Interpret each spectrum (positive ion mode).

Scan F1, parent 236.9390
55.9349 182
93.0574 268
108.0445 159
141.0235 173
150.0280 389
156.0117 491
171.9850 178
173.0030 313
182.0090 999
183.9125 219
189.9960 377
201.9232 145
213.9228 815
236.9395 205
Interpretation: Likely inorganic or metal-containing ion. A better scan would help confirm this. tR 4.5 min.

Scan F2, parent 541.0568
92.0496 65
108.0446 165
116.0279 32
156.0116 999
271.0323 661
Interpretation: Possibly a dimer of the ion at 271.0323. tR 4.4 min.

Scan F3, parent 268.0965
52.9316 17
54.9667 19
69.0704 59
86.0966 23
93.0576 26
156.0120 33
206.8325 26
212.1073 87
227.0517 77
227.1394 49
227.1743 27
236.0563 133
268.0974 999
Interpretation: Best ion formula, uncertain: C16H14NO3+. A better scan would help confirm this. tR 4.5 min.

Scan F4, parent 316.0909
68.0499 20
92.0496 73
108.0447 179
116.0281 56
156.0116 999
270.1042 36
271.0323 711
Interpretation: Mass differences fit C2H7N to 271.0323. Candidate ion formulas, none certain: C13H13F3N3O3+ 0.18. tR 4.4 min.

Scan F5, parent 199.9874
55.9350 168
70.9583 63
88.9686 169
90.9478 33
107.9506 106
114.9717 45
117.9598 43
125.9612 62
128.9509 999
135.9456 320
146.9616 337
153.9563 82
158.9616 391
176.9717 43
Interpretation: Likely inorganic or metal-containing ion. tR 4.6 min.

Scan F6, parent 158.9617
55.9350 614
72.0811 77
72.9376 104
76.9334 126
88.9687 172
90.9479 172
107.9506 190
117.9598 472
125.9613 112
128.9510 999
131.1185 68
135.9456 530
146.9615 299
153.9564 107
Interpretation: Likely inorganic or metal-containing ion. tR 4.7 min.

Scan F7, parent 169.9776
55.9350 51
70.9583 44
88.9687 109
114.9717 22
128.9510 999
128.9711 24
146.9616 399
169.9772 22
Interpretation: Likely inorganic or metal-containing ion. tR 4.8 min.

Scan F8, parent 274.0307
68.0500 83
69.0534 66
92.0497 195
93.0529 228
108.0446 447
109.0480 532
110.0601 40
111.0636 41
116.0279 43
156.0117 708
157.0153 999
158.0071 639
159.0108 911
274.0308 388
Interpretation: Not annotated. tR 4.4 min.

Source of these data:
Instrument: Q Exactive
Sample: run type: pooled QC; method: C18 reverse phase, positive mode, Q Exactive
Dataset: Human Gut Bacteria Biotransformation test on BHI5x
